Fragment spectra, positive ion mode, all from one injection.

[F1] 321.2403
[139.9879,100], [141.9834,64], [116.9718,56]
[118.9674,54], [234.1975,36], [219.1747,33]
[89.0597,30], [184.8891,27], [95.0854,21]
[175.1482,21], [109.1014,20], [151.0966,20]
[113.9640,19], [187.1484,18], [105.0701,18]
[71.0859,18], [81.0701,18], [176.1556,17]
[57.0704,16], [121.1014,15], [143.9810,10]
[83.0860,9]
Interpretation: Small ions: 121.1014 C9H13+, 109.1014 C8H13+, 105.0701 C8H9+, 95.0854 C7H11+, 89.0597 C4H9O2+, 83.0860 C6H11+, 81.0701 C6H9+, 71.0859 C5H11+, 57.0704 C4H9+. Possible markers: 89.0597 (polyethylene glycol unit). Formula: undetermined. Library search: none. Observed at 329 s.

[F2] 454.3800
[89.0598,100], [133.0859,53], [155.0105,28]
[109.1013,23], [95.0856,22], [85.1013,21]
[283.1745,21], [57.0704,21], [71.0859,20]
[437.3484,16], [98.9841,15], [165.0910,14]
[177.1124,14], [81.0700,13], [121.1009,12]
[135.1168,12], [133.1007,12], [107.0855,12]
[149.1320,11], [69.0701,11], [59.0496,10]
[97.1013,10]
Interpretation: Small ions: 149.1320 C11H17+, 135.1168 C10H15+, 133.1007 C10H13+, 121.1009 C9H13+, 109.1013 C8H13+, 107.0855 C8H11+, 97.1013 C7H13+, 95.0856 C7H11+, 89.0598 C4H9O2+, 85.1013 C6H13+, 81.0700 C6H9+, 71.0859 C5H11+, 69.0701 C5H9+, 59.0496 C3H7O+, 57.0704 C4H9+. Possible markers: 89.0598 (polyethylene glycol unit). Formula: undetermined. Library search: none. Observed at 322 s.

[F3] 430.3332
[120.0807,100] (C8H10N+), [166.0862,90] (C9H12NO2+), [167.0703,85] (C9H11O3+)
[69.0702,40] (C5H9+), [83.0857,22] (C6H11+), [57.0703,19] (C4H9+)
[97.1012,16] (C7H13+), [95.0855,15] (C7H11+), [151.0759,15] (C9H11O2+)
[81.0700,14] (C6H9+), [165.0914,12] (C10H13O2+), [111.1168,10] (C8H15+)
[109.1011,10] (C8H13+), [121.0843,10], [207.1018,10] (C12H15O3+)
[55.0548,9] (C4H7+), [169.0261,9], [193.0860,9] (C11H13O3+)
[168.0736,8], [71.0858,8] (C5H11+), [123.1169,8] (C9H15+)
[205.0863,8] (C12H13O3+)
Interpretation: Tentatively the lipid FA 18:1 amide of phenylalanine (C27H43NO3, [M+H]+). Observed at 345 s.

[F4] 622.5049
[95.0856,100] (C7H11+), [81.0700,92] (C6H9+), [109.1013,79] (C8H13+)
[89.0598,77], [67.0546,62] (C5H7+), [133.0862,42]
[121.1011,42] (C9H13+), [83.0857,40] (C6H11+), [71.0858,40] (C5H11+)
[97.1012,38] (C7H13+), [107.0856,35] (C8H11+), [279.2316,35] (C18H31O2+)
[93.0699,34] (C7H9+), [605.3970,34], [57.0704,32] (C4H9+)
[69.0703,30] (C5H9+), [135.1169,30] (C10H15+), [133.1013,29] (C10H13+)
[147.1169,28] (C11H15+), [99.0804,27] (C6H11O+), [177.1116,27]
[123.1171,26] (C9H15+)
Interpretation: Tentative composition C37H68NO6+. Observed at 345 s.
Ranked candidates for C37H64O6 [M+NH4]+: CCCCCC1OC1CC=CCCCCCCCC(=O)OCOC(=O)CCCCCCCC=CCC1OC1CCCCC (10%) | CCCCCCCCCCC(O)C1CCC(C2CCC(C3CCC(CCCCCCCCCC4=CC(C)OC4=O)O3)O2)O1 (4%) | Chamuvarinin, CCCCCCC1CCCC(C2CCC(C3CCC(C(O)CCCCCCCCCCCCC4=CC(C)OC4=O)O3)O2)O1 (4%) | CCCCCCCCCCC(O)C1CCC(C2CCC(C(O)CCCCCCCCCC=CCC3=CC(C)OC3=O)O2)O1 (4%) | CCCCCCCCCCCCC(O)C1CCC(C2CCC(CC=CCCCCCCC(O)CC3=CC(C)OC3=O)O2)O1 (3%) | not listed (75%)

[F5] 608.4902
[95.0855,100] (C7H11+), [81.0701,84] (C6H9+), [109.1011,61] (C8H13+)
[67.0546,55] (C5H7+), [107.0858,48] (C8H11+), [59.0496,47] (C3H7O+)
[93.0699,44] (C7H9+), [121.1011,42] (C9H13+), [119.0857,40] (C9H11+)
[69.0703,39] (C5H9+), [97.1015,38] (C7H13+), [135.1168,36] (C10H15+)
[79.0545,35] (C6H7+), [83.0857,35] (C6H11+), [125.0963,34] (C8H13O+)
[293.1746,31] (C17H25O4+), [279.2314,31] (C18H31O2+), [123.1170,28] (C9H15+)
[147.1169,28] (C11H15+), [105.0698,28] (C8H9+), [161.1327,25] (C12H17+)
[133.1013,24] (C10H13+)
Interpretation: Tentative composition C36H66NO6+. This ion alone may not settle the call. Observed at 347 s.

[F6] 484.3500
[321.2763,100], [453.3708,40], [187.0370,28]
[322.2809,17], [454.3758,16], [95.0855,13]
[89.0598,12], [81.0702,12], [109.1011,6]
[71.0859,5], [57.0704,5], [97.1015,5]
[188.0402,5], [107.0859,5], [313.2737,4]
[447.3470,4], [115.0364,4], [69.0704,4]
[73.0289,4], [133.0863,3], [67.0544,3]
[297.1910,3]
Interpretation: Small ions: 109.1011 C8H13+, 95.0855 C7H11+, 89.0598 C4H9O2+, 81.0702 C6H9+, 71.0859 C5H11+. Formula: undetermined. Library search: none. Observed at 340 s.

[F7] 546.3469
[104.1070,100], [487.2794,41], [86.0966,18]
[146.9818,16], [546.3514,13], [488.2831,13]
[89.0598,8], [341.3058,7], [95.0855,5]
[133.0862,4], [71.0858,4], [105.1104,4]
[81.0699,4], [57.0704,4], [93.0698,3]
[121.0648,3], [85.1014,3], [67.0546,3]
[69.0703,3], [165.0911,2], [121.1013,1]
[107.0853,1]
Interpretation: Small ions: 104.1070 C5H14NO+, 89.0598 C4H9O2+, 86.0966 C5H12N+. Possible markers: 104.1070 (choline), 86.0966 (leucine or isoleucine immonium). Formula: undetermined. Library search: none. Observed at 325 s.

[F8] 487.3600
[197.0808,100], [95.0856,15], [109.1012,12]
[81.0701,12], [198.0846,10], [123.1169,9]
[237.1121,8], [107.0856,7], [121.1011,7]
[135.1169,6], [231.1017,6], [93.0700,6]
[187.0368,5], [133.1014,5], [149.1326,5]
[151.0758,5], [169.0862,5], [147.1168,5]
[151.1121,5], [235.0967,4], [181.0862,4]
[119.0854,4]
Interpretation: Tentative composition C25H52NaO7+. This ion alone may not settle the call. Observed at 335 s.

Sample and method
Organism or sample type: Mus musculus
Instrument: Q Exactive
Preparation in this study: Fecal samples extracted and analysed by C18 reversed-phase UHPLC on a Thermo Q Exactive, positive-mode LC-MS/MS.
Strain: C57BL/6N
Treatment: sleep disruption
Latitude and longitude as deposited: 42.06 N, 87.67 W
Method: C18 RP UHPLC, Q Exactive, positive mode
Material: feces
Medium: regular chow diet
Time: day 4 of sleep disruption
Dataset: ONR MouseStudy
Keywords: Sleep Disruption
